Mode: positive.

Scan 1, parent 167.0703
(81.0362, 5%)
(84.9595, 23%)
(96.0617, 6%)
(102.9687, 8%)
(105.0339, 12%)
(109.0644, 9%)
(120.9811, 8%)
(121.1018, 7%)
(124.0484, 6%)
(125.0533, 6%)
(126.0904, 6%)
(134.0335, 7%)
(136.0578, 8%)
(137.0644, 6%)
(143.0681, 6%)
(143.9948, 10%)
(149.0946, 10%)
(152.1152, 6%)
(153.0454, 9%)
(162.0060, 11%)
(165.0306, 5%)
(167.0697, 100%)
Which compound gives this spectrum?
C9H11O3+; most likely C9H10O3 as [M+H]+. No structure assigned. Elutes at 2.5 min.

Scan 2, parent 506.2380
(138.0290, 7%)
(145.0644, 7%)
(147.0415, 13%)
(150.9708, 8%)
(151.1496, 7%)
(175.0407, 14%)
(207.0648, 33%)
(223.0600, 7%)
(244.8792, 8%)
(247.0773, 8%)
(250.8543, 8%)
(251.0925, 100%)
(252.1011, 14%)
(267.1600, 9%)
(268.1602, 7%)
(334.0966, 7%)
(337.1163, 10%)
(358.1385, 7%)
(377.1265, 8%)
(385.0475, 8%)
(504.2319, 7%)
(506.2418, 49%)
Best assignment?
Ion formula probably C26H36NO9+. Elutes at 2.6 min.
Peaks: 145.0644: C10H9O+ | 207.0648: C11H11O4+ | 223.0600: C11H11O5+ | 251.0925: C13H15O5+ | 252.1011: C16H14NO2+ | 267.1600: C15H23O4+ | 506.2418: precursor

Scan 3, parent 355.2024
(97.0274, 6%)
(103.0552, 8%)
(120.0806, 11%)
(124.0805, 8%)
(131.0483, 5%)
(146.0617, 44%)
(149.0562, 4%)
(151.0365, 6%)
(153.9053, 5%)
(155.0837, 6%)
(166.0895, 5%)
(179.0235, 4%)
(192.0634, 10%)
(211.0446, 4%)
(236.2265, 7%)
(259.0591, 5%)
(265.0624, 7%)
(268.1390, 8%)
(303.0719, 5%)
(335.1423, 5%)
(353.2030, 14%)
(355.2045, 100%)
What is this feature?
Ion formula probably C21H27N2O3+. Elutes at 2.8 min.

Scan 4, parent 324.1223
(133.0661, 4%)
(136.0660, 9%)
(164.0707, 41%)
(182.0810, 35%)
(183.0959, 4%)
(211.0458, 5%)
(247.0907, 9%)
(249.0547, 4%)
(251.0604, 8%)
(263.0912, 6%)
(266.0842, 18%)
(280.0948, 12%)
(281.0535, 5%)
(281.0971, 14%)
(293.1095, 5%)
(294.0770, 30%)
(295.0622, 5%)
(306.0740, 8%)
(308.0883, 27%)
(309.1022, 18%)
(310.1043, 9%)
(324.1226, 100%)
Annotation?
Ion formula C19H18NO4+; adduct and structure open. Elutes at 2.8 min.

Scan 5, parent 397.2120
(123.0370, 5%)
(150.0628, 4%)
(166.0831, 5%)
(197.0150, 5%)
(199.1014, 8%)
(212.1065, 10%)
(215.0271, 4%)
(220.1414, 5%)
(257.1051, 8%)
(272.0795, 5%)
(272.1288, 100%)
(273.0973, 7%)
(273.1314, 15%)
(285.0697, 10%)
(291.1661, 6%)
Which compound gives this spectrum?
C23H29N2O4+; most likely C23H28N2O4 as [M+H]+. No structure assigned. Elutes at 3.8 min.
Peaks: 212.1065: C14H14NO+ | 272.1288: C16H18NO3+

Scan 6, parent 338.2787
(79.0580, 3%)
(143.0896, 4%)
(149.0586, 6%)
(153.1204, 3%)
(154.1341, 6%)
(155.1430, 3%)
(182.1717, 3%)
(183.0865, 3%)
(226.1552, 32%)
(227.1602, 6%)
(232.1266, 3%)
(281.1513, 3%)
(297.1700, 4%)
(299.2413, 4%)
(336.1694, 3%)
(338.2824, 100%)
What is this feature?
Ion formula probably C19H36N3O2+. This scan alone may not settle the call. Elutes at 4.3 min.
Peaks: 154.1341: C8H16N3+ | 155.1430: C10H19O+ | 226.1552: C11H20N3O2+ | 338.2824: precursor

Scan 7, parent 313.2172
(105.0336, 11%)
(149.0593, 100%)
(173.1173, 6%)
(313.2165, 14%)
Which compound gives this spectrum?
Ion formula probably C21H29O2+. Elutes at 5.2 min.
Peaks: 105.0336: C7H5O+ | 149.0593: C9H9O2+ | 313.2165: precursor

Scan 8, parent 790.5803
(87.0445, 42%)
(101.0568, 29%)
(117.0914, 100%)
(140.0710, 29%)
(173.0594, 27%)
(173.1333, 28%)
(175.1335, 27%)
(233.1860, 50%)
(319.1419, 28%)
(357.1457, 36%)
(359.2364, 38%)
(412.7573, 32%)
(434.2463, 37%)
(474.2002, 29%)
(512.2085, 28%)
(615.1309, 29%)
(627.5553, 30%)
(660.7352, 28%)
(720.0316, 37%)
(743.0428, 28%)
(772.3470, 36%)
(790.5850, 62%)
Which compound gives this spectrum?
Small ions: 173.1333 C13H17+, 140.0710 C7H10NO2+, 117.0914 C6H13O2+, 87.0445 C4H7O2+. Elutes at 5.7 min.

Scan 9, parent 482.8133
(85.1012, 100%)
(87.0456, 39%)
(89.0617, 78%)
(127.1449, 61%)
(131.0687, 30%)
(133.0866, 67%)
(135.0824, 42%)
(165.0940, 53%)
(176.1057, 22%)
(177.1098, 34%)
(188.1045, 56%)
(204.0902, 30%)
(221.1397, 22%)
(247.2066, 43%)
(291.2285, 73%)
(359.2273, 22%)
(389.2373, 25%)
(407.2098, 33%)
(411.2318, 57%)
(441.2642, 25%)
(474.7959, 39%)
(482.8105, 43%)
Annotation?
Small ions: 133.0866 C6H13O3+, 85.1012 C6H13+. Commonly read as 133.0866 (polyethylene glycol unit), though other structures fit. Elutes at 6.2 min.

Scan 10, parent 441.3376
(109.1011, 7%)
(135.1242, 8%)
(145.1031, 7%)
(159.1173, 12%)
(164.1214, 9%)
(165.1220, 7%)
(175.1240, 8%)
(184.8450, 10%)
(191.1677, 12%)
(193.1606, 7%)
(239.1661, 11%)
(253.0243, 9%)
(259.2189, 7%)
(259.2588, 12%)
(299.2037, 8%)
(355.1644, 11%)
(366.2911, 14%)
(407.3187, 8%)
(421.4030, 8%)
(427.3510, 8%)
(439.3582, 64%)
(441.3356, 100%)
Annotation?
Ion formula probably C29H45O3+. This scan alone may not settle the call. Elutes at 8.2 min.

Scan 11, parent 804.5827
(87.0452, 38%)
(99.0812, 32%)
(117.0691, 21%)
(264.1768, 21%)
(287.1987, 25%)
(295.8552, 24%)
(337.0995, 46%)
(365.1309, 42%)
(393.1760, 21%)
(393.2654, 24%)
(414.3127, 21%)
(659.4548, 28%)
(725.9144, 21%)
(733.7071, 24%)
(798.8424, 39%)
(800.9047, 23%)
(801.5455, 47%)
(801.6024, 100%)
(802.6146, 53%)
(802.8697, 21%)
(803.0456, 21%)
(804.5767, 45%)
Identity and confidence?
Small ions: 99.0812 C6H11O+. Elutes at 9.4 min.

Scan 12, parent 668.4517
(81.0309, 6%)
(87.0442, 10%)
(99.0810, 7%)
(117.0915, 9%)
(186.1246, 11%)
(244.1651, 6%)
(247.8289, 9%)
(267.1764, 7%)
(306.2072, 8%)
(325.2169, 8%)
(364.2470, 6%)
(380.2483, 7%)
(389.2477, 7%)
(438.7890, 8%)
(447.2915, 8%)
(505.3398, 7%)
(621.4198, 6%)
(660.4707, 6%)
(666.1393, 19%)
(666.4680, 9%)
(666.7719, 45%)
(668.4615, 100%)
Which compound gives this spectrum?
Small ions: 117.0915 C6H13O2+, 99.0810 C6H11O+, 87.0442 C4H7O2+. Elutes at 10.1 min.

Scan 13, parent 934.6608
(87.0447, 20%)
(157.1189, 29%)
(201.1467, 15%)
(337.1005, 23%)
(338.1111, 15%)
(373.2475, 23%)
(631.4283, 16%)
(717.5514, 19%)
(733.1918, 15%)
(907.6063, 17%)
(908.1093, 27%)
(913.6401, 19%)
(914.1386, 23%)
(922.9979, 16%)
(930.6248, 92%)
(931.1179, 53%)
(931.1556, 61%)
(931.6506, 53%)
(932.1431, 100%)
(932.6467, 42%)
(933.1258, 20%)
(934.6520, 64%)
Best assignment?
Small ions: 87.0447 C4H7O2+. Elutes at 10.4 min.

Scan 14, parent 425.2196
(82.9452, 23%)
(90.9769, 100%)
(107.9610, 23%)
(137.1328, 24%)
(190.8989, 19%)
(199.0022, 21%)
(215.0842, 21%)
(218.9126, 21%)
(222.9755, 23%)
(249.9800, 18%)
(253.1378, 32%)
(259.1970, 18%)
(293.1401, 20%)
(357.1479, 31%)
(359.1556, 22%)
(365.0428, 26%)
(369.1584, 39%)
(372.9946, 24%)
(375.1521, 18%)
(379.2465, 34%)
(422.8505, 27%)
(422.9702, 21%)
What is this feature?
Precursor loses C4H8 to 369.1584. Small ions: 137.1328 C10H17+. Elutes at 10.7 min.

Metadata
Organism or sample type: Homo sapiens
Instrument: maXis
Study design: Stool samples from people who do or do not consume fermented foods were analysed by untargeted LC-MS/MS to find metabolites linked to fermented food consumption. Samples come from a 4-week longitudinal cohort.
Material: feces
Project: Danone fermentation study
